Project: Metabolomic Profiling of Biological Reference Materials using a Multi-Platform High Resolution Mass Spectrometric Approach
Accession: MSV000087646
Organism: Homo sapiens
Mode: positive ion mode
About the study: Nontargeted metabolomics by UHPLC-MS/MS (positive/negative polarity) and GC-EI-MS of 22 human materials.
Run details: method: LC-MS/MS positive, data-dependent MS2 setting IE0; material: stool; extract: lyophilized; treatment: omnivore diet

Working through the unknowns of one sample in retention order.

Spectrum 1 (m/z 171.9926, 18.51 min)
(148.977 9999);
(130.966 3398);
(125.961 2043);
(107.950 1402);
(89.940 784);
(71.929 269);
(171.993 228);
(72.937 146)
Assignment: Likely inorganic or metal-containing ion. Estimated probability 0.80.

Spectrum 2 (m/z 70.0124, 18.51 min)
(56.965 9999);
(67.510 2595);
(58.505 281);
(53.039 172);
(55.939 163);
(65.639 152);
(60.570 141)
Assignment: Likely inorganic or metal-containing ion. This scan alone may not settle the call. Estimated probability 0.78.

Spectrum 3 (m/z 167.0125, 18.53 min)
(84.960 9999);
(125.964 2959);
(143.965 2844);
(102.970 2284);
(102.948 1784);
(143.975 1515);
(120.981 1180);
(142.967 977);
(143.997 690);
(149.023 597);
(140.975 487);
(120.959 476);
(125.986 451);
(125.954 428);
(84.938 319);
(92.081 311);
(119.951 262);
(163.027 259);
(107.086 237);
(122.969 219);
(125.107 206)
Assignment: Likely inorganic or metal-containing ion. Estimated probability 0.80.

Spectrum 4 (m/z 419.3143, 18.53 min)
(71.086 9999) [C5H11+];
(149.023 7001) [C8H5O3+];
(85.101 5512) [C6H13+];
(57.070 4990) [C4H9+];
(310.055 748);
(105.047 721);
(366.150 710);
(120.038 617);
(50.054 617);
(264.859 605)
Assignment: Ion C26H43O4+, likely [M+H]+ of C26H42O4; structure open. Estimated probability 0.96.
Candidates for C26H42O4 [M+H]+, with the chance of each: 30% Diisononyl phthalate, CC(C)CCCCCCOC(=O)c1ccccc1C(=O)OCCCCCCC(C)C; 5% Bis(3,5,5-trimethylhexyl) phthalate, CC(CCOC(=O)c1ccccc1C(=O)OCCC(C)CC(C)(C)C)CC(C)(C)C; 3% bis(2,4-dimethylheptyl) benzene-1,2-dicarboxylate, CCCC(C)CC(C)COC(=O)c1ccccc1C(=O)OCC(C)CC(C)CCC; 62% none of these

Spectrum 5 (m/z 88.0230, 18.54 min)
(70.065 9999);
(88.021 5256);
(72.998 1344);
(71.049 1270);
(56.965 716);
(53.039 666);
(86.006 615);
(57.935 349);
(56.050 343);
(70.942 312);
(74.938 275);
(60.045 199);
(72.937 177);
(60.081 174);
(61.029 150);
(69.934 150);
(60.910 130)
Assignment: Not annotated.

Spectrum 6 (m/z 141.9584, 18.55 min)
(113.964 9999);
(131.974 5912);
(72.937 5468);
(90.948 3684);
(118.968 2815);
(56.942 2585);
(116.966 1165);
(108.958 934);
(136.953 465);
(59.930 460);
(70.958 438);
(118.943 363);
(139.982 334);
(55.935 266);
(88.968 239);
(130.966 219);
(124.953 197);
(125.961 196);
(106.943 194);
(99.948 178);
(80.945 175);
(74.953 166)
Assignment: Likely inorganic or metal-containing ion. Estimated probability 0.80.

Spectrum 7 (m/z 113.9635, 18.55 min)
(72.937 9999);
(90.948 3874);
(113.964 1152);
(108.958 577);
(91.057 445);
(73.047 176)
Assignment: Reads as iron adduct ion (FeC2H4NO+). Estimated probability 0.97.

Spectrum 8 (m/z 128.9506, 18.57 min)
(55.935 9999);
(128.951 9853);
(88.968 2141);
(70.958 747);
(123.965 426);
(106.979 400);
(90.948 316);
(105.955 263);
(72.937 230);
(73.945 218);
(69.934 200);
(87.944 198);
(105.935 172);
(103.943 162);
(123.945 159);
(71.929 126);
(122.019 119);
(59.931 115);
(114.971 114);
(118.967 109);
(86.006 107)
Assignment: Likely inorganic or metal-containing ion. Estimated probability 0.80.

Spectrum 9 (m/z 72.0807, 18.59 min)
(72.081 9999) [precursor];
(55.055 4326) [C4H7+ (loss of NH3)];
(57.058 1483);
(53.039 136);
(60.958 117);
(60.520 114);
(56.050 98)
Assignment: Ion C4H10N+, likely [M+H]+ of C4H9N; structure open. Estimated probability 0.92.
Candidates, with the chance of each: 25% Pyrrolidine, C1CCNC1 as [M+H]+; 5% 1-amino-2-methylpropan-2-ol, CC(C)(O)CN as [M+H-H2O]+; 70% none of these

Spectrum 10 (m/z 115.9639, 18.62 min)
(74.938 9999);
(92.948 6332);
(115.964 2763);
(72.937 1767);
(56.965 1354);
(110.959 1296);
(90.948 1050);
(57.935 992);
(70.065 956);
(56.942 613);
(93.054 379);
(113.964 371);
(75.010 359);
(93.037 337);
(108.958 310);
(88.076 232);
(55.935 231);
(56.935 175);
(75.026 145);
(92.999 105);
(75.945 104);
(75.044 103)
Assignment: Likely inorganic or metal-containing ion. Estimated probability 0.80.

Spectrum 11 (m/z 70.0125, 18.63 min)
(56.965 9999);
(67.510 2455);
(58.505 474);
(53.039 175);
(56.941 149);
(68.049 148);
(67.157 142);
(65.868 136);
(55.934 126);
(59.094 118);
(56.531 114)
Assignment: Likely inorganic or metal-containing ion. This scan alone may not settle the call. Estimated probability 0.78.

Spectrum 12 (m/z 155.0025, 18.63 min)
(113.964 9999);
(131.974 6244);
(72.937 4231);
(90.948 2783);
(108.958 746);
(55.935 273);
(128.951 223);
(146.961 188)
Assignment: Likely inorganic or metal-containing ion. Estimated probability 0.80.

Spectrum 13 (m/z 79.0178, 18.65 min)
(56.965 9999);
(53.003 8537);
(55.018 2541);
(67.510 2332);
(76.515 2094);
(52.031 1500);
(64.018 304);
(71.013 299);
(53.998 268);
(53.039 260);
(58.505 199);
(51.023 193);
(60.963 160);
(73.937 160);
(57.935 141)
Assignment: Composition C5H3O+; not identified further. Possibly formed in the source.

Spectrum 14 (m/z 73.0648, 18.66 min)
(55.055 9999) [C4H7+ (loss of H2O)];
(73.065 2780) [precursor];
(53.039 365);
(61.011 292);
(71.029 209);
(59.521 181);
(68.527 159);
(53.002 113)
Assignment: Ion C4H9O+, likely [M+H]+ of C4H8O; structure open. Estimated probability 0.88.
Candidates for C4H8O [M+H]+, with the chance of each: 18% Butanal, CCCC=O; 9% 2-methylpropanal, CC(C)C=O; 7% Butanone, CCC(C)=O; 5% Cyclobutanol, OC1CCC1; 3% Tetrahydrofuran, C1CCOC1; 58% none of these

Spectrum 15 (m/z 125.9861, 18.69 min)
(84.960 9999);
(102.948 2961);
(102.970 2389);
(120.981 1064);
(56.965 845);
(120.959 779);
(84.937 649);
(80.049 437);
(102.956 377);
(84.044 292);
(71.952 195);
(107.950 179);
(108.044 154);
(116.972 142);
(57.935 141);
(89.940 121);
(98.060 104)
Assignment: Likely inorganic or metal-containing ion. Estimated probability 0.80.
